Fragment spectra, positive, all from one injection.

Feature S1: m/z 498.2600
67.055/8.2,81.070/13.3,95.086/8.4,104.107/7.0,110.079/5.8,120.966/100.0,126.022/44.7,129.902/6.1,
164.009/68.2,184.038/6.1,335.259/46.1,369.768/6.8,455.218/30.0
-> The ion is C23H42NNaO7P+. Estimated probability 0.99. RT = 333 s.
Assigned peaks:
455.218: C21H37NaO7P+ (loss of C2H5N)
335.259: C21H35O3+
164.009: C2H8NNaO4P+
104.107: C5H14NO+
95.086: C7H11+
81.070: C6H9+
67.055: C5H7+

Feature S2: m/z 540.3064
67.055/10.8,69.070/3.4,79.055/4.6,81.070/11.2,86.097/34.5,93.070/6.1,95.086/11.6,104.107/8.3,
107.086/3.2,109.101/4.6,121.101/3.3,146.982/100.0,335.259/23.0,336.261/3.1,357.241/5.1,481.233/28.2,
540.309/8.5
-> A weak lead: LPC 18:3, C26H48NO7P, [M+Na]+. Estimated probability 0.64. RT = 334 s.
Assigned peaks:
540.309: C26H48NNaO7P+ (precursor)
481.233: C23H39NaO7P+ (loss of C3H9N)
335.259: C21H35O3+
146.982: C2H5NaO4P+
109.101: C8H13+
104.107: C5H14NO+
95.086: C7H11+
93.070: C7H9+
86.097: C5H12N+
81.070: C6H9+
79.055: C6H7+
67.055: C5H7+

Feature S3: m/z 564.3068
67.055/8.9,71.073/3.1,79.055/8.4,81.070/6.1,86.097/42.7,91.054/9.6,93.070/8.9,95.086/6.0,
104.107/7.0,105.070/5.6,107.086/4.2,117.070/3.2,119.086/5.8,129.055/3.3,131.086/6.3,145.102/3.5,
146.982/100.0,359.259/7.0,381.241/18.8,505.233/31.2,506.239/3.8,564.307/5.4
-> Likely the lipid LPC 20:5 (C28H48NO7P, [M+Na]+). Estimated probability 0.81. RT = 336 s.
Assigned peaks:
564.307: C28H48NNaO7P+ (precursor)
505.233: C25H39NaO7P+ (loss of C3H9N)
359.259: C23H35O3+
146.982: C2H5NaO4P+
131.086: C10H11+
119.086: C9H11+
107.086: C8H11+
105.070: C8H9+
104.107: C5H14NO+
95.086: C7H11+
93.070: C7H9+
91.054: C7H7+
86.097: C5H12N+
81.070: C6H9+
79.055: C6H7+
67.055: C5H7+

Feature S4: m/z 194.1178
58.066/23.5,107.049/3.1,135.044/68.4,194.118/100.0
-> Tentatively (4-carboxyphenyl)methyl-trimethylazanium, C[N+](C)(C)Cc1ccc(C(=O)O)cc1 (C11H16NO2, [M]+). Estimated probability 0.58. RT = 336 s.
Assigned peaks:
194.118: C11H16NO2+ (precursor)
135.044: C8H7O2+ (loss of C3H9N)
107.049: C7H7O+ (loss of C4H9NO)
58.066: C3H8N+
Ranked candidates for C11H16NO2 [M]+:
0.58 (4-carboxyphenyl)methyl-trimethylazanium, C[N+](C)(C)Cc1ccc(C(=O)O)cc1
0.06 (3-carboxyphenyl)methyl-trimethylazanium, C[N+](C)(C)Cc1cccc(C(=O)O)c1
0.36 something else

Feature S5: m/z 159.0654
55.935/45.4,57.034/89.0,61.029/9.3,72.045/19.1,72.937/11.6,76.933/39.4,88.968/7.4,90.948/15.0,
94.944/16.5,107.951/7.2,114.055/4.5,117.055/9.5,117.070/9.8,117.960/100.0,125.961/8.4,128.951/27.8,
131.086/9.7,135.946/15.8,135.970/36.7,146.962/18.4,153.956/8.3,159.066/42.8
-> Ion C7H11O4+, likely [M+H]+ of C7H10O4; structure open. RT = 337 s

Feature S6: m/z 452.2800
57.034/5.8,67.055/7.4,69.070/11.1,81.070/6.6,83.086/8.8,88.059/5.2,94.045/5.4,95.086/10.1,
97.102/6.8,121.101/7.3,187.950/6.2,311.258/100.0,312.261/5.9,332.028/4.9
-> Ranked ion formulas (unconfirmed): C28H38NO4+ 0.89. If right, neutral C28H37NO4, [M+H]+. Under C28H38NO4+: assigned ions: 121.101 C9H13+, 97.102 C7H13+, 95.086 C7H11+, 83.086 C6H11+, 81.070 C6H9+, 69.070 C5H9+, 67.055 C5H7+, 57.034 C3H5O+. RT = 337 s

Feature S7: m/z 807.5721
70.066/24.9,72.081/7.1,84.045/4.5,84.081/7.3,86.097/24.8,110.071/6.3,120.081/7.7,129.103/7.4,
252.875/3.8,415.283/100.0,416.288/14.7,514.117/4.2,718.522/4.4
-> Fragments with one fitting formula: 120.081 C8H10N+, 110.071 C5H8N3+, 86.097 C5H12N+, 84.081 C5H10N+, 72.081 C4H10N+, 70.066 C4H8N+. Often a marker: 86.097 (leucine or isoleucine immonium), 70.066 (proline immonium); isomers are possible. RT = 340 s

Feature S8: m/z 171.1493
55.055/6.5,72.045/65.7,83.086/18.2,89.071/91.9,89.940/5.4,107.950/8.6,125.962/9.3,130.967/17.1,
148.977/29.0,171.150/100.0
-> Tentatively 3-Cyclohexyl-1,1-dimethylurea, CN(C)C(=O)NC1CCCCC1 (C9H18N2O, [M+H]+). Estimated probability 0.57. RT = 340 s.
Assigned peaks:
171.150: C9H19N2O+ (precursor)
89.071: C3H9N2O+ (loss of C6H10)
83.086: C6H11+ (loss of C3H8N2O)
72.045: C3H6NO+ (loss of C6H13N)
55.055: C4H7+
Ranked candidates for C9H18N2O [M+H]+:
0.57 3-Cyclohexyl-1,1-dimethylurea, CN(C)C(=O)NC1CCCCC1
0.43 something else

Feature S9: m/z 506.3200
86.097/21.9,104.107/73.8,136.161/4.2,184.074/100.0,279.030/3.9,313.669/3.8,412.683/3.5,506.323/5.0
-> Ranked ion formulas (unconfirmed): C25H45N3NaO6+ 0.21. Fragments with one fitting formula: 104.107 C5H14NO+, 86.097 C5H12N+. Often a marker: 104.107 (choline); isomers are possible. RT = 341 s

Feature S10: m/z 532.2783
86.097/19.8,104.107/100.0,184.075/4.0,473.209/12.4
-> Fragments with one fitting formula: 104.107 C5H14NO+, 86.097 C5H12N+. Often a marker: 104.107 (choline); isomers are possible. RT = 344 s

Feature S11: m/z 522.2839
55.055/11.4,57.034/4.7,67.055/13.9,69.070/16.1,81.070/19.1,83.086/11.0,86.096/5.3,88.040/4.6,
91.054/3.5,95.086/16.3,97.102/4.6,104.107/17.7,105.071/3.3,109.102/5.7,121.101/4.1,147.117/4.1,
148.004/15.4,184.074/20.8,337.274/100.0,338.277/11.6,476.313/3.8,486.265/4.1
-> A weak lead: LPS 18:2, C24H44NO9P, [M+H]+. Estimated probability 0.51. RT = 345 s.
Assigned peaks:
337.274: C21H37O3+
184.074: C5H15NO4P+
147.117: C11H15+
121.101: C9H13+
109.102: C8H13+
104.107: C5H14NO+
97.102: C7H13+
95.086: C7H11+
88.040: C3H6NO2+
86.096: C5H12N+
83.086: C6H11+
81.070: C6H9+
69.070: C5H9+
67.055: C5H7+
57.034: C3H5O+
55.055: C4H7+

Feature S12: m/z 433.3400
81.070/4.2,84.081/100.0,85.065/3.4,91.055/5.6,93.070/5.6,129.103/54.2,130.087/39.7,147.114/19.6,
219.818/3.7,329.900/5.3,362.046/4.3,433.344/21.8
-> Fragments with one fitting formula: 130.087 C6H12NO2+, 93.070 C7H9+, 91.055 C7H7+, 84.081 C5H10N+. Often a marker: 84.081 (lysine or pipecolate immonium); isomers are possible. RT = 345 s

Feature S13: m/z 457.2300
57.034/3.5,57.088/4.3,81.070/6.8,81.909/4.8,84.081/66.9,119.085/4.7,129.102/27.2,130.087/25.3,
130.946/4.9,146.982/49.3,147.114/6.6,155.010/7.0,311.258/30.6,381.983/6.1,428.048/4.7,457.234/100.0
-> Fragments with one fitting formula: 130.087 C6H12NO2+, 119.085 C9H11+, 84.081 C5H10N+, 81.070 C6H9+, 57.034 C3H5O+. Often a marker: 84.081 (lysine or pipecolate immonium); isomers are possible. RT = 346 s

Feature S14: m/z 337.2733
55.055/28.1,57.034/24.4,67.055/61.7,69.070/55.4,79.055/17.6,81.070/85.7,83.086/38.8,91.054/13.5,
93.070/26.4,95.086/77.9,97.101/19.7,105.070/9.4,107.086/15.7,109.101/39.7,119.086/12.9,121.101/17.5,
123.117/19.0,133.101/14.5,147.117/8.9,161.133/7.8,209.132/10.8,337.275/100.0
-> Likely the lipid MG 18:2 (C21H38O4, [M+H-H2O]+). Estimated probability 0.70. RT = 347 s.
Assigned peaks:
337.275: C21H37O3+ (precursor)
161.133: C12H17+
147.117: C11H15+
133.101: C10H13+
123.117: C9H15+
121.101: C9H13+
119.086: C9H11+
109.101: C8H13+
107.086: C8H11+
105.070: C8H9+
97.101: C7H13+
95.086: C7H11+
93.070: C7H9+
91.054: C7H7+
83.086: C6H11+
81.070: C6H9+
79.055: C6H7+
69.070: C5H9+
67.055: C5H7+
57.034: C3H5O+
55.055: C4H7+

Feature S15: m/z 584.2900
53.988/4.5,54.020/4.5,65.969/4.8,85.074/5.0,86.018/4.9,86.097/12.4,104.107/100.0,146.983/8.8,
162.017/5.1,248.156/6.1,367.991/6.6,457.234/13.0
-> Fragments with one fitting formula: 104.107 C5H14NO+, 86.097 C5H12N+. Often a marker: 104.107 (choline); isomers are possible. RT = 347 s

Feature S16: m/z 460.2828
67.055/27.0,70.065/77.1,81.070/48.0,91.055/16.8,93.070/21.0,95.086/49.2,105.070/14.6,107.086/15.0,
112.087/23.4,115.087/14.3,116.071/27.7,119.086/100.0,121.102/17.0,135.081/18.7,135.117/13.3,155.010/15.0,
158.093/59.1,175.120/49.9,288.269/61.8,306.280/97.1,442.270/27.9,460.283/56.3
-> Likely the lipid LPE O-18:4 (C23H42NO6P, [M+H]+). A better scan would help confirm this. Estimated probability 0.75. RT = 348 s.
Assigned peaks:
460.283: C23H43NO6P+ (precursor)
306.280: C20H36NO+
288.269: C20H34N+
155.010: C3H8O5P+
135.117: C10H15+
135.081: C9H11O+
121.102: C9H13+
119.086: C9H11+
116.071: C5H10NO2+
107.086: C8H11+
105.070: C8H9+
95.086: C7H11+
93.070: C7H9+
91.055: C7H7+
81.070: C6H9+
70.065: C4H8N+
67.055: C5H7+

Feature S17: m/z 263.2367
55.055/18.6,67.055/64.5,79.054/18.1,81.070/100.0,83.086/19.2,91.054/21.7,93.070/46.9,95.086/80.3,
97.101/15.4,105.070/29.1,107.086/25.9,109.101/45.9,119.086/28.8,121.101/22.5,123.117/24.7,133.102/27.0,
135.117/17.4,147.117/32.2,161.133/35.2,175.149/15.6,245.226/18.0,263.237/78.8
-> The ion is C18H31O+. Class: Fatty Acyls. Estimated probability 1.00. RT = 349 s.
Assigned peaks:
263.237: C18H31O+ (precursor)
245.226: C18H29+ (loss of H2O)
175.149: C13H19+ (loss of C5H12O)
161.133: C12H17+
147.117: C11H15+
135.117: C10H15+
133.102: C10H13+
123.117: C9H15+
121.101: C9H13+
119.086: C9H11+
109.101: C8H13+
107.086: C8H11+
105.070: C8H9+
97.101: C7H13+
95.086: C7H11+
93.070: C7H9+
91.054: C7H7+
83.086: C6H11+
81.070: C6H9+
79.054: C6H7+
67.055: C5H7+
55.055: C4H7+

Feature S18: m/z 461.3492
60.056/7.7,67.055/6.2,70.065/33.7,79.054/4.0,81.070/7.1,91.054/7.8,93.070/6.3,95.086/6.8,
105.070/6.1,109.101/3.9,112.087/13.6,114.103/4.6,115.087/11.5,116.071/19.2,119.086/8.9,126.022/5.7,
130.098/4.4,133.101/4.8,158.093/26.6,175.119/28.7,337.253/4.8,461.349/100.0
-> Likely the lipid FA 20:4 amide of arginine (C26H44N4O3, [M+H]+). Estimated probability 0.79. RT = 350 s.
Assigned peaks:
461.349: C26H45N4O3+ (precursor)
337.253: C24H33O+
175.119: C6H15N4O2+
158.093: C6H12N3O2+
133.101: C10H13+
130.098: C5H12N3O+
119.086: C9H11+
116.071: C5H10NO2+
115.087: C5H11N2O+
114.103: C5H12N3+
112.087: C5H10N3+
109.101: C8H13+
105.070: C8H9+
95.086: C7H11+
93.070: C7H9+
91.054: C7H7+
81.070: C6H9+
79.054: C6H7+
70.065: C4H8N+
67.055: C5H7+

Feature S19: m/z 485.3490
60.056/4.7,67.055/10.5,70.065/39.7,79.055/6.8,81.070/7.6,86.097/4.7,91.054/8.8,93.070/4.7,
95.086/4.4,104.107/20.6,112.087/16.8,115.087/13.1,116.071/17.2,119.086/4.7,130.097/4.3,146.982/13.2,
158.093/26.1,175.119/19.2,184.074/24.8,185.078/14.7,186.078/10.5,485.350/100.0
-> Fragments with one fitting formula: 158.093 C6H12N3O2+, 130.097 C5H12N3O+, 119.086 C9H11+, 116.071 C5H10NO2+, 115.087 C5H11N2O+, 112.087 C5H10N3+, 104.107 C5H14NO+, 95.086 C7H11+, 93.070 C7H9+, 91.054 C7H7+, 86.097 C5H12N+, 81.070 C6H9+, 79.055 C6H7+, 70.065 C4H8N+, 67.055 C5H7+. Often a marker: 104.107 (choline), 91.054 (benzyl or tropylium), 70.065 (proline immonium); isomers are possible. RT = 350 s

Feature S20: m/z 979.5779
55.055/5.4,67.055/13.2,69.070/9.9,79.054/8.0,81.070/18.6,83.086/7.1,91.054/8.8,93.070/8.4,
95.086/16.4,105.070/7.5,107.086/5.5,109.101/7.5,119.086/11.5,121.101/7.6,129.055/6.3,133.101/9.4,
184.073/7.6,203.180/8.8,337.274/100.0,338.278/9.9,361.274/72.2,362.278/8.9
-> Fragments with one fitting formula: 133.101 C10H13+, 129.055 C6H9O3+, 121.101 C9H13+, 119.086 C9H11+, 109.101 C8H13+, 107.086 C8H11+, 105.070 C8H9+, 95.086 C7H11+, 93.070 C7H9+, 91.054 C7H7+, 83.086 C6H11+, 81.070 C6H9+, 79.054 C6H7+, 69.070 C5H9+, 67.055 C5H7+, 55.055 C4H7+. RT = 351 s

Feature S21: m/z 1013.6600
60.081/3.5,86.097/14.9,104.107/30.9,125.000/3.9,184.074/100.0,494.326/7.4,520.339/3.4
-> Fragments with one fitting formula: 104.107 C5H14NO+, 86.097 C5H12N+. Often a marker: 104.107 (choline); isomers are possible. RT = 353 s

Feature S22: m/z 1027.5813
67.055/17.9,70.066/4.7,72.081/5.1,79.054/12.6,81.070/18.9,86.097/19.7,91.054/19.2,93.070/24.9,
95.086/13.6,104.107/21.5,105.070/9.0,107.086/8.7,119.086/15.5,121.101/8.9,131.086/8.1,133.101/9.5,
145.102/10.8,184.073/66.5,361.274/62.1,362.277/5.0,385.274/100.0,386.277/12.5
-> Fragments with one fitting formula: 145.102 C11H13+, 133.101 C10H13+, 131.086 C10H11+, 121.101 C9H13+, 119.086 C9H11+, 107.086 C8H11+, 105.070 C8H9+, 104.107 C5H14NO+, 95.086 C7H11+, 93.070 C7H9+, 91.054 C7H7+, 86.097 C5H12N+, 81.070 C6H9+, 79.054 C6H7+, 72.081 C4H10N+, 67.055 C5H7+. Often a marker: 104.107 (choline), 91.054 (benzyl or tropylium); isomers are possible. RT = 353 s

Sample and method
Source: Mus musculus
Mass spectrometer: Q Exactive
Sample: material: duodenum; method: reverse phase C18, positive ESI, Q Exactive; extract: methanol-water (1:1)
Project: ABX 3D Mouse Plates 1-16
